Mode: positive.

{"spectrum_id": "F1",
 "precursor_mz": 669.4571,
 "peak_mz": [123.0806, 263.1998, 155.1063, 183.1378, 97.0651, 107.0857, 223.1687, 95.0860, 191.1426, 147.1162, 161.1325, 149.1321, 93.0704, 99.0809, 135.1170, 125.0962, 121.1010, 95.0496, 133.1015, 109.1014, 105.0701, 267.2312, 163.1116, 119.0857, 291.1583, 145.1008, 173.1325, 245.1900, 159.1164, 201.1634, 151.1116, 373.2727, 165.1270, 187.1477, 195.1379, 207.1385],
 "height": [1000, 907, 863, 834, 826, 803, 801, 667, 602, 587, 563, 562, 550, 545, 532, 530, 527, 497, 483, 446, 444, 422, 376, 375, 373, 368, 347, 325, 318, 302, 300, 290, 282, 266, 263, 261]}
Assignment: Fragments with one fitting formula: 173.1325 C13H17+, 161.1325 C12H17+, 135.1170 C10H15+, 133.1015 C10H13+, 123.0806 C8H11O+, 121.1010 C9H13+, 119.0857 C9H11+, 109.1014 C8H13+, 107.0857 C8H11+, 105.0701 C8H9+, 99.0809 C6H11O+, 97.0651 C6H9O+, 95.0860 C7H11+, 95.0496 C6H7O+, 93.0704 C7H9+. No formula scored well. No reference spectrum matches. It comes off at 8.7 min.

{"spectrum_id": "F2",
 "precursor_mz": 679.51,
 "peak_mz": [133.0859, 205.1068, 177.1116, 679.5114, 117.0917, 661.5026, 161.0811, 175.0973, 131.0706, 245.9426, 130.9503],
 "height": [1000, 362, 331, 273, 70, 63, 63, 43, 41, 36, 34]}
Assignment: Fragments with one fitting formula: 117.0917 C6H13O2+. No formula scored well. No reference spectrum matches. It comes off at 8.4 min.

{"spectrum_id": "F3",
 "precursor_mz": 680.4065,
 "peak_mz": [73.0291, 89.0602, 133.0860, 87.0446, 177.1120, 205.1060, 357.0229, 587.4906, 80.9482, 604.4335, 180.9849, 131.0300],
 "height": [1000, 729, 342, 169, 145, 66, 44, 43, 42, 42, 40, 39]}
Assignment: Fragments with one fitting formula: 89.0602 C4H9O2+, 87.0446 C4H7O2+, 73.0291 C3H5O2+. No formula scored well. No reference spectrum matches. It comes off at 8.3 min.

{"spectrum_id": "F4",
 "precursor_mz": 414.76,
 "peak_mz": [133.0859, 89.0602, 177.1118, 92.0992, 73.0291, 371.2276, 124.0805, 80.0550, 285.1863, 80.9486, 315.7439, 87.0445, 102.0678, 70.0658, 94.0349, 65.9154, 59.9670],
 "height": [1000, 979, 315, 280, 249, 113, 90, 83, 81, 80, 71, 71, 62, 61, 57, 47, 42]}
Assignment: Fragments with one fitting formula: 89.0602 C4H9O2+, 87.0445 C4H7O2+, 73.0291 C3H5O2+, 70.0658 C4H8N+. No formula scored well. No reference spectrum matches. It comes off at 8.1 min.

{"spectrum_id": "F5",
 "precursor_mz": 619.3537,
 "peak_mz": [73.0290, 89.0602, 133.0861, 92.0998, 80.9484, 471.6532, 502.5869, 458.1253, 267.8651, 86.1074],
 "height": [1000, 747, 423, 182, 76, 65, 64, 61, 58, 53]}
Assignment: Fragments with one fitting formula: 133.0861 C6H13O3+, 89.0602 C4H9O2+, 73.0290 C3H5O2+. No formula scored well. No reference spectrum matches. It comes off at 8.4 min.

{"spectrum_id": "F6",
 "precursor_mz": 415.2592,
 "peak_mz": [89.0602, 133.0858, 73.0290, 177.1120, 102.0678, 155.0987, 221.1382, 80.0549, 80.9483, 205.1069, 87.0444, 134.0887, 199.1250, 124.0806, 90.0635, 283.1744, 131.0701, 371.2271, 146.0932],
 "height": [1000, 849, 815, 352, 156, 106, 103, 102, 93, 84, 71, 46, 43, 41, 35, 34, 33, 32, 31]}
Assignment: Fragments with one fitting formula: 89.0602 C4H9O2+, 87.0444 C4H7O2+, 73.0290 C3H5O2+. No formula scored well. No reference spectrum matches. It comes off at 8.6 min.

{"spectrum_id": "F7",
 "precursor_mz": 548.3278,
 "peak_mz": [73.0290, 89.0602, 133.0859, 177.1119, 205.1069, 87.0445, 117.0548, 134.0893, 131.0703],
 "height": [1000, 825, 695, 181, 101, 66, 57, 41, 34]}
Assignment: Fragments with one fitting formula: 117.0548 C5H9O3+, 89.0602 C4H9O2+, 87.0445 C4H7O2+, 73.0290 C3H5O2+. No formula scored well. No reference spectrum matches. It comes off at 8.2 min.

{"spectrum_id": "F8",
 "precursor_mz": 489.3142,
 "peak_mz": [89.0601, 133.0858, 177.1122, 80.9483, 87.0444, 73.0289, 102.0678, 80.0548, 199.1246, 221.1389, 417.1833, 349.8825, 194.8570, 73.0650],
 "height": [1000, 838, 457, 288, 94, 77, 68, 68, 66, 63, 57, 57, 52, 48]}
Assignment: Fragments with one fitting formula: 89.0601 C4H9O2+, 87.0444 C4H7O2+, 73.0289 C3H5O2+. No formula scored well. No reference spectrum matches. It comes off at 8.3 min.

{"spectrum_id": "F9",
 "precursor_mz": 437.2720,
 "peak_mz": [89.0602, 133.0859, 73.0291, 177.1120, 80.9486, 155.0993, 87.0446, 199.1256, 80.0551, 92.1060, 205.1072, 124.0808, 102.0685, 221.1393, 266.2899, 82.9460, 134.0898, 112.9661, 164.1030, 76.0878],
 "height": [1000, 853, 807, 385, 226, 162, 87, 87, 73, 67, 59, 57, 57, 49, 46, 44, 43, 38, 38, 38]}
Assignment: Fragments with one fitting formula: 89.0602 C4H9O2+, 87.0446 C4H7O2+, 73.0291 C3H5O2+. No formula scored well. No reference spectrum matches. It comes off at 8.6 min.

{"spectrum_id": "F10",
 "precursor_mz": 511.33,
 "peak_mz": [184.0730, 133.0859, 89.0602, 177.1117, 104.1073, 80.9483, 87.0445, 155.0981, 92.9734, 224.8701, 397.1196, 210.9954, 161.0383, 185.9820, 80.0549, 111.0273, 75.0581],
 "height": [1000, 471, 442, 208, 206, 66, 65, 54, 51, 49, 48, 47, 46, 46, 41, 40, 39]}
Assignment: Fragments with one fitting formula: 104.1073 C5H14NO+, 89.0602 C4H9O2+, 87.0445 C4H7O2+. No formula scored well. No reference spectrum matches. It comes off at 8.3 min.

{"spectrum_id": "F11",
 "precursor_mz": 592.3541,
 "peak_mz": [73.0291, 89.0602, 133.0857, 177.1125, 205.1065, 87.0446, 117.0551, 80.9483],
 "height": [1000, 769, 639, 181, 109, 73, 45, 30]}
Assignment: Fragments with one fitting formula: 89.0602 C4H9O2+, 87.0446 C4H7O2+, 73.0291 C3H5O2+. No formula scored well. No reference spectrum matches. It comes off at 8.3 min.

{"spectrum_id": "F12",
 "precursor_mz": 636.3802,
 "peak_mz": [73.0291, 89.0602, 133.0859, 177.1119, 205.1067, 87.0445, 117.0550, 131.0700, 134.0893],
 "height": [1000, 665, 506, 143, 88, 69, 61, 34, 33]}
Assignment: Fragments with one fitting formula: 117.0550 C5H9O3+, 89.0602 C4H9O2+, 87.0445 C4H7O2+, 73.0291 C3H5O2+. No formula scored well. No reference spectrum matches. It comes off at 8.4 min.

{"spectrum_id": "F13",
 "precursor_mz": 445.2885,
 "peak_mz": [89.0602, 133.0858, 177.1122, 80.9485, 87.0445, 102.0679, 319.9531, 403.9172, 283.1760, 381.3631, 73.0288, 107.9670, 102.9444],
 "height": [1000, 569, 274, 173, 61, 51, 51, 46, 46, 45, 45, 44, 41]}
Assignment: Fragments with one fitting formula: 89.0602 C4H9O2+, 87.0445 C4H7O2+. No formula scored well. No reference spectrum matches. It comes off at 8.1 min.

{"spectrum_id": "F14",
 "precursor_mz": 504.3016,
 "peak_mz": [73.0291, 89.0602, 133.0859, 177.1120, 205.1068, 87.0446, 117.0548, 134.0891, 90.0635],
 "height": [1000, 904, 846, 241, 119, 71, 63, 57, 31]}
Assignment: Fragments with one fitting formula: 117.0548 C5H9O3+, 89.0602 C4H9O2+, 87.0446 C4H7O2+, 73.0291 C3H5O2+. No formula scored well. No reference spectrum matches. It comes off at 8.1 min.

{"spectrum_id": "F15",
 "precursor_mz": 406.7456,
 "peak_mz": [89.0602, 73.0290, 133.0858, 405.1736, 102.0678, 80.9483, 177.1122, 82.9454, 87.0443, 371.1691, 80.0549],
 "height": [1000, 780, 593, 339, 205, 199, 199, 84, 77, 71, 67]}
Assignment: Fragments with one fitting formula: 89.0602 C4H9O2+, 87.0443 C4H7O2+, 73.0290 C3H5O2+. No formula scored well. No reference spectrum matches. It comes off at 8.6 min.

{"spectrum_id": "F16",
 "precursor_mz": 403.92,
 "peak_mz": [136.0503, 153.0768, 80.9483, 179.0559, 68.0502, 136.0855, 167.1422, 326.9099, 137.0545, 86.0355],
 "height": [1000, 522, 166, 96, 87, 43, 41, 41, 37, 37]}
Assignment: Fragments with one fitting formula: 136.0503 C6H6N3O+, 68.0502 C4H6N+. No formula scored well. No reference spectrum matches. It comes off at 8.5 min.

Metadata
Source: Theonella swinhoei
Mass spectrometer: Q Exactive
Study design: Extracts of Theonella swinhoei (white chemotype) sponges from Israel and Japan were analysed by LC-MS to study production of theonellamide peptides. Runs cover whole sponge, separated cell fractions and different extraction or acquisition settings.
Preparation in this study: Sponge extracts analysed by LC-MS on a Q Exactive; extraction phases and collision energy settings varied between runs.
Data set: Theonella swinhoei (white chemotype)
MassIVE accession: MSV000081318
